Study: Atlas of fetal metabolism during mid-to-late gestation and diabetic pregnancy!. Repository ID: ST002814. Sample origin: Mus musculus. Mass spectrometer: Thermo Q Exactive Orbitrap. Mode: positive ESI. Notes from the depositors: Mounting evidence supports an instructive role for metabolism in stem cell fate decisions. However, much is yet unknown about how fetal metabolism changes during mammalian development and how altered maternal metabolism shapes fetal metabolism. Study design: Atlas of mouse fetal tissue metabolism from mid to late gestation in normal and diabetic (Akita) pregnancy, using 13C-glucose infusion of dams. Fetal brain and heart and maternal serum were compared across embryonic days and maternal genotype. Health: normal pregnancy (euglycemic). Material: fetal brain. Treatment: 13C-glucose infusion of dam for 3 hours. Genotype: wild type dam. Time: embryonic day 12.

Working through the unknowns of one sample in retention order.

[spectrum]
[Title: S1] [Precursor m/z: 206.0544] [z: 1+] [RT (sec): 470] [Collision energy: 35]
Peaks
86.0966 [2180] <C5H12N+>
116.0528 [591]
146.9812 [10000] <C2H5NaO4P+ loss of C3H9N>
164.9931 [352]
206.0544 [2161] <precursor>
Annotation: Likely Phosphocholine, C[N+](C)(C)CCOP(=O)([O-])O (C5H14NO4P, [M+Na]+). Likely class: Organic phosphoric acids and derivatives. Confidence 0.89.
Chance of each structure for C5H14NO4P [M+Na]+: Phosphocholine, C[N+](C)(C)CCOP(=O)([O-])O (89%); something else (11%)

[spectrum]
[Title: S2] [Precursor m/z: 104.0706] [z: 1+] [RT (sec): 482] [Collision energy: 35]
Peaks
69.0340 [1831] <C4H5O+ loss of H2O + NH3>
86.0603 [2737] <C4H8NO+ loss of H2O>
87.0443 [10000] <C4H7O2+ loss of NH3>
104.0707 [742] <precursor>
Annotation: Likely gamma-Aminobutyric acid, NCCCC(=O)O (C4H9NO2, [M+H]+). Confidence 0.75.
Chance of each structure for C4H9NO2 [M+H]+: gamma-Aminobutyric acid, NCCCC(=O)O (75%); something else (25%)

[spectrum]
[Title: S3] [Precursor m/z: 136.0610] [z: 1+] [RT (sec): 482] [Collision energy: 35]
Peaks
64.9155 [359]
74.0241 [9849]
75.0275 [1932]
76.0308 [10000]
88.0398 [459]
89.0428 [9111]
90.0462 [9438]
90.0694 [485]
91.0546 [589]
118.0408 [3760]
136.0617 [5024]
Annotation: Small ions: 74.0241 C2H4NO2+.

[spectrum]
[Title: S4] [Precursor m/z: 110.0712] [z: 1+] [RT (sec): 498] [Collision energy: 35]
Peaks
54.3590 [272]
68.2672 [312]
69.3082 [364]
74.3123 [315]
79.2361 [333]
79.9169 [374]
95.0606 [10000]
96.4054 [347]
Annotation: Ion formula C5H8N3+; adduct and structure open. This scan alone may not settle the call.

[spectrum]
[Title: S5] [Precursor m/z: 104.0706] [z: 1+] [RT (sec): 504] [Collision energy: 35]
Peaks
57.0342 [1084] <C3H5O+ loss of CH5NO>
58.0658 [938] <C3H8N+ loss of CH2O2>
69.0339 [1719] <C4H5O+ loss of H2O + NH3>
86.0603 [9302] <C4H8NO+ loss of H2O>
87.0443 [10000] <C4H7O2+ loss of NH3>
104.0707 [6328] <precursor>
Annotation: Likely gamma-Aminobutyric acid, NCCCC(=O)O (C4H9NO2, [M+H]+). Confidence 0.74.
Chance of each structure for C4H9NO2 [M+H]+: gamma-Aminobutyric acid, NCCCC(=O)O (74%); something else (26%)

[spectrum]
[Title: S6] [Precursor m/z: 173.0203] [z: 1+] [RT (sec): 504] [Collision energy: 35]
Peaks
75.0443 [293]
98.9843 [10000] <H4O4P+ loss of C3H6O2>
116.9946 [673] <H6O5P+ loss of C3H4O>
Annotation: [M+H]+ of C3H9O6P; best candidate, uncertain: Glycerol 3-phosphate, O=P(O)(O)OCC(O)CO. Confidence 0.52.
Chance of each structure for C3H9O6P [M+H]+: Glycerol 3-phosphate, O=P(O)(O)OCC(O)CO (52%); Glycerol 2-phosphate, O=P(O)(O)OC(CO)CO (13%); something else (35%)

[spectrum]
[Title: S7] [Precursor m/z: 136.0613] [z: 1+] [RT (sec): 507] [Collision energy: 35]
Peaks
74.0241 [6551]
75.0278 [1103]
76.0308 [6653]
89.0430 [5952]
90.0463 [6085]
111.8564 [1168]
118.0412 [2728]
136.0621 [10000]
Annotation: Ion formula probably C5H6N5+. Possibly formed in the source. The spectrum may be mixed.

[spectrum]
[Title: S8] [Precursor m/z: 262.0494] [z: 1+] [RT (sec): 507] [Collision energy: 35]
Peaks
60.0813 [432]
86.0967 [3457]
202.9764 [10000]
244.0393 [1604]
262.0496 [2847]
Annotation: Neutral losses: H2O to 244.0393, C3H9N to 202.9764. Small ions: 86.0967 C5H12N+. Formula candidates: C11H13NNaO3S+, score 0.28; C6H17NO6PS+, score 0.22; C8H12N3O5S+, score 0.09.

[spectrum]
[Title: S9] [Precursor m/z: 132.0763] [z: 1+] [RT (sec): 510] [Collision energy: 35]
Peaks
86.0513 [218]
86.0602 [326]
86.0967 [429]
87.0555 [281]
90.0552 [9751] <C3H8NO2+ loss of CH2N2>
114.0660 [398] <C4H8N3O+ loss of H2O>
115.0502 [237]
132.0764 [10000] <precursor>
Annotation: [M+H]+ of C4H9N3O2; best candidate, uncertain: Creatine, CN(CC(=O)O)C(=N)N. Confidence 0.68.
Chance of each structure for C4H9N3O2 [M+H]+: Creatine, CN(CC(=O)O)C(=N)N (68%); something else (32%)

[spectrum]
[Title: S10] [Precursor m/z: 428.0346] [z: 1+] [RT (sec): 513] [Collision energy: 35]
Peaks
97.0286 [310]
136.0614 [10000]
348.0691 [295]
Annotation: [M+H]+ of C10H15N5O10P2; best candidate, uncertain: Adenosine 5'-diphosphate, Nc1ncnc2c1ncn2C1OC(COP(=O)(O)OP(=O)(O)O)C(O)C1O. Confidence 0.69.
Chance of each structure for C10H15N5O10P2 [M+H]+: Adenosine 5'-diphosphate, Nc1ncnc2c1ncn2C1OC(COP(=O)(O)OP(=O)(O)O)C(O)C1O (69%); Adenosine 3',5'-diphosphate, Nc1ncnc2c1ncn2C1OC(COP(=O)(O)O)C(OP(=O)(O)O)C1O (5%); something else (26%)

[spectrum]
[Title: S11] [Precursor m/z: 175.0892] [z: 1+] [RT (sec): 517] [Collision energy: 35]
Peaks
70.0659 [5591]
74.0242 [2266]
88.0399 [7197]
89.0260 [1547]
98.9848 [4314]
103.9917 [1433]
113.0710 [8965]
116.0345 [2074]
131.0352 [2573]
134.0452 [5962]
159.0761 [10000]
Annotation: Small ions: 113.0710 C5H9N2O+, 70.0659 C4H8N+. Often a marker: 70.0659 (proline immonium); isomers are possible.

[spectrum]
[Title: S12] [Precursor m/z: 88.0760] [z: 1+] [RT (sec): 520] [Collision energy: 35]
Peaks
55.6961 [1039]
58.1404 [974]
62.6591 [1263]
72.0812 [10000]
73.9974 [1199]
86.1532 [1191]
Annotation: Ion formula C4H10NO+; adduct and structure open. This scan alone may not settle the call.

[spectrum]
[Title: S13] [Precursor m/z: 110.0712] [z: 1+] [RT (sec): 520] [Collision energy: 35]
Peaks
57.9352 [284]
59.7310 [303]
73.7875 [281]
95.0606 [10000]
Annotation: Ion formula probably C5H8N3+. This scan alone may not settle the call.

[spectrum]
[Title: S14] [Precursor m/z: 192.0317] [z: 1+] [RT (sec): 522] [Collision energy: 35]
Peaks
58.9956 [237]
86.9902 [938] <C3H3OS+>
88.0396 [2344] <C3H6NO2+>
100.0217 [2078] <C4H6NS+ loss of C2H4O4>
105.0005 [1351] <C3H5O2S+ loss of C3H5NO2>
129.0005 [315]
146.0266 [10000] <C5H8NO2S+ loss of CH2O2>
175.0058 [437] <C6H7O4S+ loss of NH3>
192.0319 [586] <precursor>
Annotation: [M+H]+ of C6H9NO4S; best candidate, uncertain: 2-methyl-1,3-thiazolidine-2,4-dicarboxylic acid, CC1(C(=O)O)NC(C(=O)O)CS1. Confidence 0.50.
Chance of each structure for C6H9NO4S [M+H]+: 2-methyl-1,3-thiazolidine-2,4-dicarboxylic acid, CC1(C(=O)O)NC(C(=O)O)CS1 (50%); 2-(carboxymethyl)-1,3-thiazolidine-4-carboxylic acid, O=C(O)CC1NC(C(=O)O)CS1 (8%); 2-methyl-1,3-thiazolidine-2,5-dicarboxylic acid, CC1(C(=O)O)NCC(C(=O)O)S1 (5%); thiomorpholine-3,5-dicarboxylic acid, O=C(O)C1CSCC(C(=O)O)N1 (4%); something else (33%)

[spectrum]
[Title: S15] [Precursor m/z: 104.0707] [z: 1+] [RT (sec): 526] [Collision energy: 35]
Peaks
57.0342 [1385] <C3H5O+ loss of CH5NO>
58.0657 [902] <C3H8N+ loss of CH2O2>
69.0341 [697] <C4H5O+ loss of H2O + NH3>
75.0443 [450] <C3H7O2+ loss of CH3N>
86.0603 [10000] <C4H8NO+ loss of H2O>
87.0443 [2937] <C4H7O2+ loss of NH3>
104.0707 [7837] <precursor>
Annotation: [M+H]+ of C4H9NO2; best candidate, uncertain: 3-aminoisobutanoic acid, CC(CN)C(=O)O. Confidence 0.61.
Chance of each structure for C4H9NO2 [M+H]+: 3-aminoisobutanoic acid, CC(CN)C(=O)O (61%); something else (39%)
